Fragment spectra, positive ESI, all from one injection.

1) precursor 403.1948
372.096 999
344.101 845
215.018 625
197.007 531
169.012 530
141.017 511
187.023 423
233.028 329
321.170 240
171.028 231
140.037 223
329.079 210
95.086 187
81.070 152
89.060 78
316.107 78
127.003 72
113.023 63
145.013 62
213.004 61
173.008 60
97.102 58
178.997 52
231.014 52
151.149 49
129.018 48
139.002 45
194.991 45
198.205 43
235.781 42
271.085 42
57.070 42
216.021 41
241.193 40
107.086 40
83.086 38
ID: Fragments with one fitting formula: 127.003 C5H3O4+, 113.023 C5H5O3+, 97.102 C7H13+, 95.086 C7H11+, 89.060 C4H9O2+, 81.070 C6H9+. Retention 592 s.

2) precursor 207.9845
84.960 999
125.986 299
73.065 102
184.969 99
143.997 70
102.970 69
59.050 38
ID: Reads as inorganic or metal-containing ion. Estimated probability 0.80. Retention 896 s.

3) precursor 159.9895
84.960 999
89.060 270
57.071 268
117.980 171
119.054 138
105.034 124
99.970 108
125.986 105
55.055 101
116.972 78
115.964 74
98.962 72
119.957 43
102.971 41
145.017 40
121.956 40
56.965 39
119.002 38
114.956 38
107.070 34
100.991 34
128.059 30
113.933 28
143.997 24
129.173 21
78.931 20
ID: Neutral losses: C2H2O to 117.980, C2H4O2 to 99.970. Retention 856 s.

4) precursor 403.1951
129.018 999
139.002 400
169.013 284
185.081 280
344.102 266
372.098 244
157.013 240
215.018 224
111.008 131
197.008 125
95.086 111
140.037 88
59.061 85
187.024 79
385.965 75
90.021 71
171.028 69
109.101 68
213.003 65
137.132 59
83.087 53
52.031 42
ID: Candidate ion formulas, none certain: C19H31O9+ (score 0.23, explains 74%). Fragments with one fitting formula: 137.132 C10H17+, 111.008 C5H3O3+, 109.101 C8H13+, 95.086 C7H11+, 83.087 C6H11+, 59.061 C2H7N2+. Retention 632 s.

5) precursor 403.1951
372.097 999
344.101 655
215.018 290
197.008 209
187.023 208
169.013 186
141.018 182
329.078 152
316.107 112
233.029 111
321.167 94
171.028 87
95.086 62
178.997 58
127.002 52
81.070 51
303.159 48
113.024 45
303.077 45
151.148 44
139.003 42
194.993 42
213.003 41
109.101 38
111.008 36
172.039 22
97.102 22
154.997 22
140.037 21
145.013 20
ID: Ion formula probably C19H31O9+. This ion alone may not settle the call. Much of the strong signal is not assigned to this ion. Retention 570 s.

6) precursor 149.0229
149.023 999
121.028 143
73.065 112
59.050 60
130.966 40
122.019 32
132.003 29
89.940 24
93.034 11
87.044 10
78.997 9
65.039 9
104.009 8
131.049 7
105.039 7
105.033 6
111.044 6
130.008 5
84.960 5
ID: The ion is C8H5O3+. This scan alone may not settle the call. Retention 900 s.

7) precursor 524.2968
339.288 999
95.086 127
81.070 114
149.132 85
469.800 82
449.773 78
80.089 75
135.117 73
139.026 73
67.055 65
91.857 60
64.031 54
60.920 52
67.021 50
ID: Ion formula probably C24H47NO9P+. Estimated probability 0.80. Retention 639 s.
Peaks:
67.055 C5H7+
81.070 C6H9+
95.086 C7H11+
135.117 C10H15+
149.132 C11H17+
339.288 C21H39O3+

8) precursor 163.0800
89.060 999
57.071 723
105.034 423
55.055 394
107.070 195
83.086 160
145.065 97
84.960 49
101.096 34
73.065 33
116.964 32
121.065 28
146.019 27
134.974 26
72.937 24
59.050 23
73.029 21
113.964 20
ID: Fragments with one fitting formula: 89.060 C4H9O2+, 83.086 C6H11+, 57.071 C4H9+, 55.055 C4H7+. Often a marker: 89.060 (polyethylene glycol unit); isomers are possible. Retention 898 s.

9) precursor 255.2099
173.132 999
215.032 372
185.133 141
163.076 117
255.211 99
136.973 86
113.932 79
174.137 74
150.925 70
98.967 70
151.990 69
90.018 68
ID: The ion is C19H27+. This scan alone may not settle the call. Estimated probability 0.98. Retention 641 s.
Candidates, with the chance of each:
0.30 C=C1CCCC2(C)c3ccc(C(C)C)cc3CCC12 as [M+H]+
0.25 18-Norabieta-8,11,13-trien-4-ol, CC(C)c1ccc2c(c1)CCC1C(C)(O)CCCC21C as [M+H-H2O]+
0.05 C=C1CCC(C)C2c3ccc(C(C)C)cc3CCC12 as [M+H]+
0.05 CC1=CCC2(C)c3ccc(C(C)C)cc3CCC2C1 as [M+H]+
0.35 none of these
Peaks:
173.132 C13H17+ (C6H10 lost)
185.133 C14H17+ (C5H10 lost)
255.211 precursor

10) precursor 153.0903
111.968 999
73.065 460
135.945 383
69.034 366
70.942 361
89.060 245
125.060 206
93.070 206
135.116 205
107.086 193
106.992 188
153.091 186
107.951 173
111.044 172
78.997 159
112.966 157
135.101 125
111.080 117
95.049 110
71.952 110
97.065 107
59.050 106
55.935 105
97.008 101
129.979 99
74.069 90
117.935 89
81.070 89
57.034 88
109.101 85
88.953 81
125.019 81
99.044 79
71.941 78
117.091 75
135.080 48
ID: The ion is C9H13O2+. Much of the strong signal is not assigned to this ion. Retention 890 s.

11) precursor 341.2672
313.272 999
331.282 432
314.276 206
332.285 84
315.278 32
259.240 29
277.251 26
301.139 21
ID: Likely formula C20H36O4 ([M+H]+, ion C20H37O4+). Estimated probability 0.87. Retention 681 s.
Peaks:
313.272 C19H37O3+ (CO lost)

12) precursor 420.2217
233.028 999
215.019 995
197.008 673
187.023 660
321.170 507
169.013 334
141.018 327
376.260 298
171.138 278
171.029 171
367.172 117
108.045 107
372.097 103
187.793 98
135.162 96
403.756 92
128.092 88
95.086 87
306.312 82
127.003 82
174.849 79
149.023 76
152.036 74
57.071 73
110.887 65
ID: Likely formula C19H30O9 ([M+NH4]+, ion C19H34NO9+). Estimated probability 0.90. Retention 558 s.
Peaks:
57.071 C4H9+
95.086 C7H11+
127.003 C5H3O4+
141.018 C6H5O4+
149.023 C8H5O3+
169.013 C7H5O5+
171.029 C7H7O5+
171.138 C10H19O2+
187.023 C7H7O6+
197.008 C8H5O6+
215.019 C8H7O7+
233.028 C8H9O8+
321.170 C18H25O5+ (CH9NO4 lost)

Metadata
Organisms in the study include: Bacteria, Fungi
Mass spectrometer: Q Exactive Plus
Study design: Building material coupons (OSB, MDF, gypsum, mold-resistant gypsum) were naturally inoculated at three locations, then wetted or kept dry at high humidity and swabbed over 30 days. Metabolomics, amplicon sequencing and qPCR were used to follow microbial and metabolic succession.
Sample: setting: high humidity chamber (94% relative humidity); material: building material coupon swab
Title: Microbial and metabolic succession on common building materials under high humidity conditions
Tags: metabolomics, built environment
MassIVE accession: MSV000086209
